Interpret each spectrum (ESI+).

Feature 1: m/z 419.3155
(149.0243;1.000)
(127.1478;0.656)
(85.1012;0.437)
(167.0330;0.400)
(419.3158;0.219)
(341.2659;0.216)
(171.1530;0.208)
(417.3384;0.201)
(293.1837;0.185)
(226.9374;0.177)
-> The ion is C26H43O4+. Eluted at 545 s.

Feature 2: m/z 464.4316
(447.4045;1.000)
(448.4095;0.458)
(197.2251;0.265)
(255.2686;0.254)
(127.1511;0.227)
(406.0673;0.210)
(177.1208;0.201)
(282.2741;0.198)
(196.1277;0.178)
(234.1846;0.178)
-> Best ion formula, uncertain: C26H58NO5+. Eluted at 536 s.

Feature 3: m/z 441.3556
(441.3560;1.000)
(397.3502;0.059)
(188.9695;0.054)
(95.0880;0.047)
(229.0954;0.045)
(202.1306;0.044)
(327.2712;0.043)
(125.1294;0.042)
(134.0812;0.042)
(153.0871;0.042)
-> Best ion formula, uncertain: C24H50NaO5+. Another ion of the same compound would help confirm this. Eluted at 499 s.

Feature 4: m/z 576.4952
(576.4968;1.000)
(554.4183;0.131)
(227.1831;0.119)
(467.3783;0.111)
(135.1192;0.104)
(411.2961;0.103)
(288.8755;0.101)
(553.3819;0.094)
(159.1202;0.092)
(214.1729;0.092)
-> Best ion formula, uncertain: C34H67NNaO4+. Another ion of the same compound would help confirm this. Eluted at 560 s.

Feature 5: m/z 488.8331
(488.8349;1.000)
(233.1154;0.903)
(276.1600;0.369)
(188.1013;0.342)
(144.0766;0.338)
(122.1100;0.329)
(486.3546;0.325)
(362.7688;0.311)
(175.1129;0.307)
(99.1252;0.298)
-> Low-mass fragments fit 144.0766 C5H10N3O2+. No confident formula. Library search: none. Eluted at 522 s.

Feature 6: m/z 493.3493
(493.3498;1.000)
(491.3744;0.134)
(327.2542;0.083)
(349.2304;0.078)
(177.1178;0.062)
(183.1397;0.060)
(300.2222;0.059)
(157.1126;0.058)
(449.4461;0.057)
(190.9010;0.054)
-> Best ion formula, uncertain: C27H50NaO6+. Another ion of the same compound would help confirm this. Eluted at 556 s.

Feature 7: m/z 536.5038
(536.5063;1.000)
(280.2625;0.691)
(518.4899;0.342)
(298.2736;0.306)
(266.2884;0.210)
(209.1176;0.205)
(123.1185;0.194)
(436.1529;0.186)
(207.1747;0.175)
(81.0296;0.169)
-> Best ion formula, uncertain: C34H66NO3+. Eluted at 559 s.

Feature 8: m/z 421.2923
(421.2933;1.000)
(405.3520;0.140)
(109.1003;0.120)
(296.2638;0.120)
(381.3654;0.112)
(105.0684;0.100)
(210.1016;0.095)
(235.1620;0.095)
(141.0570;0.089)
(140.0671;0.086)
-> Best ion formula, uncertain: C23H42NaO5+. Another ion of the same compound would help confirm this. Eluted at 481 s.

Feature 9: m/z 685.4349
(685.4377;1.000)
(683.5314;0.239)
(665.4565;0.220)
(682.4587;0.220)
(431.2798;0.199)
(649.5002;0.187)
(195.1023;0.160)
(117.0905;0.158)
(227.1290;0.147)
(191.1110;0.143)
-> Best ion formula, uncertain: C42H63NaO4P+. Another ion of the same compound would help confirm this. Eluted at 544 s.

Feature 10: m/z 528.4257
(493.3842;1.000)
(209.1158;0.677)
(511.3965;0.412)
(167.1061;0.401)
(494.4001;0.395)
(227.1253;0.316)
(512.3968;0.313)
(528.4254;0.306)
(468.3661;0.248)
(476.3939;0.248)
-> No confident formula. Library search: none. Eluted at 533 s.

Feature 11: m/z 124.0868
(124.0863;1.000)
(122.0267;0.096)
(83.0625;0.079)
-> The ion is C6H10N3+. This scan alone may not settle the call. Eluted at 533 s.

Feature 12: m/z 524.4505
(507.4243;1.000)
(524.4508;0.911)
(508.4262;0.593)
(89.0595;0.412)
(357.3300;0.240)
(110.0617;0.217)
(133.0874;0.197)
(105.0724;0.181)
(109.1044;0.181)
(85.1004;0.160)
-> Best ion formula, uncertain: C28H62NO7+. This scan alone may not settle the call. Much of the strong signal is not assigned to this ion. Eluted at 496 s.

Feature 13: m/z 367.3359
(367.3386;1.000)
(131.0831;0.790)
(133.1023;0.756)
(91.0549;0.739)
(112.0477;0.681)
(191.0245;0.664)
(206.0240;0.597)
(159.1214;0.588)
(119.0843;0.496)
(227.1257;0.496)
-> Low-mass fragments fit 91.0549 C7H7+. Often a marker: 91.0549 (benzyl or tropylium); isomers are possible. No confident formula. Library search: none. Eluted at 496 s.

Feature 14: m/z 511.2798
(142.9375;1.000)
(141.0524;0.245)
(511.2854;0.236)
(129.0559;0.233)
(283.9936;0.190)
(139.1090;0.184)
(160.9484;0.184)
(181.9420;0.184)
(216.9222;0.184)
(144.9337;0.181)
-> No confident formula. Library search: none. Eluted at 555 s.

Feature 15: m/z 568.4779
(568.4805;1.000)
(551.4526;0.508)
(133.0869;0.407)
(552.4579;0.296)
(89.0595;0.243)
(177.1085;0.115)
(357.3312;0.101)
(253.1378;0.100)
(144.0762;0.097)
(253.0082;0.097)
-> The ion is C30H66NO8+. This scan alone may not settle the call. Eluted at 494 s.

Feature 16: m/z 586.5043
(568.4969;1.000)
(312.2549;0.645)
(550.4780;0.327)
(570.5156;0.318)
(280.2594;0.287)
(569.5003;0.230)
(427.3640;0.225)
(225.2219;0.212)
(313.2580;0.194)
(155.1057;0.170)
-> Best ion formula, uncertain: C34H68NO6+. Eluted at 488 s.

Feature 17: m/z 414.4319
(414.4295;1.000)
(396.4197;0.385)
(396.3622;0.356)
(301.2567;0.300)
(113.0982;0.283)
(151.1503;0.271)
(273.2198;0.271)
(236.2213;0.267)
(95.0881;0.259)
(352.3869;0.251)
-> Best ion formula, uncertain: C26H56NO2+. Much of the strong signal is not assigned to this ion. Eluted at 530 s.

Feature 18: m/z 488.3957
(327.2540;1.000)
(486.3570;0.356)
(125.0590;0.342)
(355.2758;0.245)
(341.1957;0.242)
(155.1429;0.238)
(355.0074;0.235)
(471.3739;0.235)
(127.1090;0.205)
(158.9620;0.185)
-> Best ion formula, uncertain: C27H54NO6+. Eluted at 556 s.

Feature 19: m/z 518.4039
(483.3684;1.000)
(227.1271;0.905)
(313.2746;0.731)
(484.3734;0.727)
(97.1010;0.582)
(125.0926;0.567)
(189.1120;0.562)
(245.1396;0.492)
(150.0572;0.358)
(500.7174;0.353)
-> The ion is C28H56NO7+. This scan alone may not settle the call. Eluted at 486 s.

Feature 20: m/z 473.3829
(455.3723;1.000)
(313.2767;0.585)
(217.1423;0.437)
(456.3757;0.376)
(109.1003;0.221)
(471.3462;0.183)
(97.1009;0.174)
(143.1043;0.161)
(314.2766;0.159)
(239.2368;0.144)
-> The ion is C27H53O6+. This scan alone may not settle the call. Eluted at 488 s.

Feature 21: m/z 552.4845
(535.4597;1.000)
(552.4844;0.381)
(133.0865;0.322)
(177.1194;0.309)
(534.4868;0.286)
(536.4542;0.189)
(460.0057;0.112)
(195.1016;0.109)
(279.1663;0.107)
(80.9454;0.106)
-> Best ion formula, uncertain: C30H66NO7+. This scan alone may not settle the call. Eluted at 533 s.

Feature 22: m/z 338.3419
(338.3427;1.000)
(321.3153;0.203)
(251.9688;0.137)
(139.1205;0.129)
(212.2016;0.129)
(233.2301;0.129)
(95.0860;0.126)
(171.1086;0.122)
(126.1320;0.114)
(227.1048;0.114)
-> Best ion formula, uncertain: C22H44NO+. Eluted at 523 s.

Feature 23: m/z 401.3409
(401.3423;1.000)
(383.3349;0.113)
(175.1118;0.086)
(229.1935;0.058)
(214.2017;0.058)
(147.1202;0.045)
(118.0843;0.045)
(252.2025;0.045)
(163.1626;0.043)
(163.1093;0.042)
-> Best ion formula, uncertain: C27H45O2+. This scan alone may not settle the call. Eluted at 506 s.

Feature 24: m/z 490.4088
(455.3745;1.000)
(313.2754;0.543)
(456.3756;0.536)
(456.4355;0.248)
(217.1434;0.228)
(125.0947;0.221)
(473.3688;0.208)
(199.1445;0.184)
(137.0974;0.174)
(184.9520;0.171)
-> No confident formula. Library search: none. Eluted at 488 s.

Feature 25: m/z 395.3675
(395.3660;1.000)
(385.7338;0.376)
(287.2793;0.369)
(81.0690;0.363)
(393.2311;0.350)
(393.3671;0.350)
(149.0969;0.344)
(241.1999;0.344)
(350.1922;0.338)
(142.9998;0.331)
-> The ion is C29H47+. This scan alone may not settle the call. Much of the strong signal is not assigned to this ion. Eluted at 527 s.

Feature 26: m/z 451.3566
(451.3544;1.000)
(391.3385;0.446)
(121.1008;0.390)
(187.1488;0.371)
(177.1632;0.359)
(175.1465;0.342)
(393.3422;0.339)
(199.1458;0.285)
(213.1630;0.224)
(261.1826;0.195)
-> Best ion formula, uncertain: C31H47O2+. Eluted at 499 s.

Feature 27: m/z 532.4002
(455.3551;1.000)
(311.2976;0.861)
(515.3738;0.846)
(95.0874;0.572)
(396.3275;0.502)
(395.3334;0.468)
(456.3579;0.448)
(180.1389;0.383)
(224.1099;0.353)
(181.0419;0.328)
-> Best ion formula, uncertain: C32H54NO5+. Eluted at 492 s.

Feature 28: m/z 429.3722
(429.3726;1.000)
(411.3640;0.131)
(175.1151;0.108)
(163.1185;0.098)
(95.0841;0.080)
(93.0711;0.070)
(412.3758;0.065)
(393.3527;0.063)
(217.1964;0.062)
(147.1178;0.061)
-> Best ion formula, uncertain: C29H49O2+. Eluted at 532 s.

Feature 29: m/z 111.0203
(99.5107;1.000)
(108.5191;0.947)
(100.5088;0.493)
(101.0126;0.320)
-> Best ion formula, uncertain: C2H8O3P+. This scan alone may not settle the call. Much of the strong signal is not assigned to this ion. Eluted at 528 s.

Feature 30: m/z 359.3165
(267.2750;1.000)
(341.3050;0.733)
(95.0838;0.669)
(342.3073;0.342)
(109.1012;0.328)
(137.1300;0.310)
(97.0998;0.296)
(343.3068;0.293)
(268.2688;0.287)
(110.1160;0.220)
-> The ion is C21H43O4+. Much of the strong signal is not assigned to this ion. Eluted at 487 s.

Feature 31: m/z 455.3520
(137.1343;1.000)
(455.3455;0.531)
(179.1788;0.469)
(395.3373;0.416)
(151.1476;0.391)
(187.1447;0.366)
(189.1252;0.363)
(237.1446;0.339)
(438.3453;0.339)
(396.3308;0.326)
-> Low-mass fragments fit 151.1476 C11H19+. No confident formula. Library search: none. Eluted at 492 s.

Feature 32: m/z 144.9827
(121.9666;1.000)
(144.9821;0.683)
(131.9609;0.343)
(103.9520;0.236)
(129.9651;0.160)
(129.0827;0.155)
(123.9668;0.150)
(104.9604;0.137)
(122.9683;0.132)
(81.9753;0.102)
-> Reads as iron adduct ion (FeC3H7NO2+). This scan alone may not settle the call. Estimated probability 0.93. Eluted at 557 s.

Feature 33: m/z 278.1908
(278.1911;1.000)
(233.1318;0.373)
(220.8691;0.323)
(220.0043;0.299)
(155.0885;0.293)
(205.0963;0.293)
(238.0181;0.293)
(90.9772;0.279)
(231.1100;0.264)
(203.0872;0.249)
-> Best ion formula, uncertain: C20H24N+. Much of the strong signal is not assigned to this ion. Eluted at 544 s.

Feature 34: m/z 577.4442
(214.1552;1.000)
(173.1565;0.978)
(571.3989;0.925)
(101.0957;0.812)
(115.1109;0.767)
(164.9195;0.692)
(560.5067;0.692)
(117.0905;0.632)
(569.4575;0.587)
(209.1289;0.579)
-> Best ion formula, uncertain: C35H61O6+. This scan alone may not settle the call. Much of the strong signal is not assigned to this ion. Eluted at 541 s.

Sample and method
Organism or sample type: Homo sapiens
MS platform: maXis
Sample: material: skin swab; clinical group: psoriasis; extract: ethanol-water (1:1); method: C18 reverse phase, ESI positive, maXis
Data set: Metabolites of psoriasis vs healthy skin Pilot study
